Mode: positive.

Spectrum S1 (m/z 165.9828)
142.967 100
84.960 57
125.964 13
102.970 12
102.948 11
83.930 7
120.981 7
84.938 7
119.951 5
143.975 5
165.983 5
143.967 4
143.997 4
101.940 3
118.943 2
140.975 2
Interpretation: Reads as inorganic or metal-containing ion. tR 244 s.

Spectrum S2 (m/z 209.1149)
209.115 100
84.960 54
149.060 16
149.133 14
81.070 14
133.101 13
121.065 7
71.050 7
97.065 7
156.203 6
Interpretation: Best ion formula, uncertain: C10H18NaO3+. The call may need more than this one scan. tR 224 s.

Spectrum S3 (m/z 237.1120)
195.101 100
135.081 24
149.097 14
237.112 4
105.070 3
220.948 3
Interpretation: Likely formula C13H16O4 ([M+H]+, ion C13H17O4+). tR 244 s.
Peak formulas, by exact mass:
- 135.081 C9H11O+
- 149.097 C10H13O+ (loss of C3H4O3)
- 195.101 C11H15O3+ (loss of C2H2O)
- 237.112 C13H17O4+ precursor

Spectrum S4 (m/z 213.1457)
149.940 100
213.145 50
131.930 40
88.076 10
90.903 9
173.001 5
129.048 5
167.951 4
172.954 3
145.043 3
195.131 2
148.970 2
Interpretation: Reads as inorganic or metal-containing ion. tR 244 s.

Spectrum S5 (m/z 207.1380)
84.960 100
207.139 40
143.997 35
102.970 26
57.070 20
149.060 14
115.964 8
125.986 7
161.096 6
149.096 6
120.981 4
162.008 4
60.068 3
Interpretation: Composition C13H19O2+; not identified further. Another ion of the same compound would help confirm this. Much of the strong signal is not assigned to this ion. tR 241 s.

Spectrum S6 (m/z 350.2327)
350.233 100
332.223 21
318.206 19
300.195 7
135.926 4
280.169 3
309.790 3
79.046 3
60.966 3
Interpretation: Likely formula C20H31NO4 ([M+H]+, ion C20H32NO4+). tR 230 s.
Peak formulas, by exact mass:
- 280.169 C19H22NO+ (loss of CH10O3)
- 318.206 C19H28NO3+ (loss of CH4O)
- 332.223 C20H30NO3+ (loss of H2O)
- 350.233 C20H32NO4+ precursor

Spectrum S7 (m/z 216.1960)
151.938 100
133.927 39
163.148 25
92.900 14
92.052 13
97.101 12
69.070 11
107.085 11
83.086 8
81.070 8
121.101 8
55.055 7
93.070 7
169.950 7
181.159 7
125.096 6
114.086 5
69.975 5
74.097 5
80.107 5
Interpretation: Composition C12H26NO2+; not identified further. Another ion of the same compound would help confirm this. Much of the strong signal is not assigned to this ion. tR 240 s.

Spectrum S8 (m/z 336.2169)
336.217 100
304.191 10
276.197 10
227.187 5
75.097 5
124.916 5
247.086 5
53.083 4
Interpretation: Best ion formula, uncertain: C19H30NO4+. tR 231 s.
Peak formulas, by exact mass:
- 276.197 C17H26NO2+ (loss of C2H4O2)
- 304.191 C18H26NO3+ (loss of CH4O)
- 336.217 C19H30NO4+ precursor
Candidates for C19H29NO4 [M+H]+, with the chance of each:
- methyl 12-(4-hydroxyanilino)-12-oxododecanoate, COC(=O)CCCCCCCCCCC(=O)Nc1ccc(O)cc1, p=11%
- CCCC(=O)C1=C(N2CCCCC2)CC(C)(C)C(C(=O)OC)C1=O, p=4%
- C=C(CCOC(C)=O)C(=O)NCC1(OC)C2CC3CC(C2)CC1C3, p=3%
- something else, p=82%

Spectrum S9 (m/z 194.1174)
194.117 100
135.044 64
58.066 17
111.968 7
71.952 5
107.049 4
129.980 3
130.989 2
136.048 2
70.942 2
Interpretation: Likely formula C11H16NO2 ([M]+, ion C11H16NO2+). This scan alone may not settle the call. tR 221 s.
Peak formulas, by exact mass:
- 58.066 C3H8N+
- 107.049 C7H7O+ (loss of C4H9NO)
- 135.044 C8H7O2+ (loss of C3H9N)
- 194.117 C11H16NO2+ precursor
Candidates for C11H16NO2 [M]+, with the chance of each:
- (4-carboxyphenyl)methyl-trimethylazanium, C[N+](C)(C)Cc1ccc(C(=O)O)cc1, p=43%
- (3-carboxyphenyl)methyl-trimethylazanium, C[N+](C)(C)Cc1cccc(C(=O)O)c1, p=3%
- something else, p=54%

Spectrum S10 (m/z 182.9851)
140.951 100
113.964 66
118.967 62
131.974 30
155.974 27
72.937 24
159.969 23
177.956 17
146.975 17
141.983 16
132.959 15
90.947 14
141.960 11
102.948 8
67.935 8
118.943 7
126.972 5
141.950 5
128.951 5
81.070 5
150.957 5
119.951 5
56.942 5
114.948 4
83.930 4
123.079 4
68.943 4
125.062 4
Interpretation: Reads as inorganic or metal-containing ion. tR 225 s.

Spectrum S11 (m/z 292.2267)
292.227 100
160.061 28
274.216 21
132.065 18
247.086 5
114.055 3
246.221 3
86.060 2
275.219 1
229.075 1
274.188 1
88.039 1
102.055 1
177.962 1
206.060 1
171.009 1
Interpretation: Best ion formula, uncertain: C18H30NO2+. tR 238 s.

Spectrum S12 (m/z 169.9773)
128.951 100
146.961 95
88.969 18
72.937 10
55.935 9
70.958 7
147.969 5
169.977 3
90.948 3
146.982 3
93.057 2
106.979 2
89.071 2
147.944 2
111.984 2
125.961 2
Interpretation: Reads as inorganic or metal-containing ion. tR 238 s.

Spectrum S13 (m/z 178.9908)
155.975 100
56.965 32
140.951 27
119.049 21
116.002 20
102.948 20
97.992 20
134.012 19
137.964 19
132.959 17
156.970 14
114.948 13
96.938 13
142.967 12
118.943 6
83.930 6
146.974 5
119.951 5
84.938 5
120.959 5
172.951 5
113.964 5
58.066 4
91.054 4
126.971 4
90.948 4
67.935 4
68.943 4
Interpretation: Reads as inorganic or metal-containing ion. tR 227 s.

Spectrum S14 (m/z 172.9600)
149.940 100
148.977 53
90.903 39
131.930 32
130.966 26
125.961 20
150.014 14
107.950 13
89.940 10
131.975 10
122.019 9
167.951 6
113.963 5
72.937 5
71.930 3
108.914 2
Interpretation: Reads as inorganic or metal-containing ion. tR 245 s.

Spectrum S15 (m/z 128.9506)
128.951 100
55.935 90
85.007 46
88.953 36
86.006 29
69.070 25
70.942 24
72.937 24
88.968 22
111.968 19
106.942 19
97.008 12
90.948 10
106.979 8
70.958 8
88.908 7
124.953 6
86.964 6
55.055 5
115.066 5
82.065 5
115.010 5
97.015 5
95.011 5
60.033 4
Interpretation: Reads as inorganic or metal-containing ion. tR 222 s.

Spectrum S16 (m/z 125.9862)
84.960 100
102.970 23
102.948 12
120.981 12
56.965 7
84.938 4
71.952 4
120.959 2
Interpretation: Reads as inorganic or metal-containing ion. tR 220 s.

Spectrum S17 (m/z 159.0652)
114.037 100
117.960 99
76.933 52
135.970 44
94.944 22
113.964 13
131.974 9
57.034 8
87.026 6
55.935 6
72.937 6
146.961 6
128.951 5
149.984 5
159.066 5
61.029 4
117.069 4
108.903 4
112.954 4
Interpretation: Best ion formula, uncertain: C7H11O4+. This scan alone may not settle the call. Much of the strong signal is not assigned to this ion. tR 236 s.

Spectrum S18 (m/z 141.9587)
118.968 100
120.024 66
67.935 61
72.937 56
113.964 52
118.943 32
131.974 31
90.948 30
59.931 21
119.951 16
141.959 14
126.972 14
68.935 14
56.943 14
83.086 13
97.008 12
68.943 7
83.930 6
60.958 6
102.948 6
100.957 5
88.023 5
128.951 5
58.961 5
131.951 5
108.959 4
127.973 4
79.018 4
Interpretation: Reads as inorganic or metal-containing ion. tR 239 s.

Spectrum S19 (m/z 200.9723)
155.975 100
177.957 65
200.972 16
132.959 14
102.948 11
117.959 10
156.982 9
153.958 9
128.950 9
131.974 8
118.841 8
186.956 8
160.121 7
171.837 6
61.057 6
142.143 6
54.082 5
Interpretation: Reads as inorganic or metal-containing ion. tR 221 s.

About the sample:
Organism: Rattus norvegicus
Acquired on: Q Exactive
Preparation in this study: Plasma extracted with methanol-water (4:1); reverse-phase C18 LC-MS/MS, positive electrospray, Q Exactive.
Study design: Rat plasma metabolomics from a sleep study in Sprague-Dawley rats. Design crosses diet (prebiotic vs control chow), circadian disruption (CDR vs normal light-dark cycle) and social defeat (SD vs home cage control).
Time: day 60
Material: blood plasma
Method: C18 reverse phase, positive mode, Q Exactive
Strain: Sprague-Dawley
Extract: methanol-water (4:1)
Treatment: prebiotic diet
Latitude and longitude as deposited: 40.10 N, 102.50 W
Light cycle: circadian disruption
Study: ONR Primary - Rat - plasma
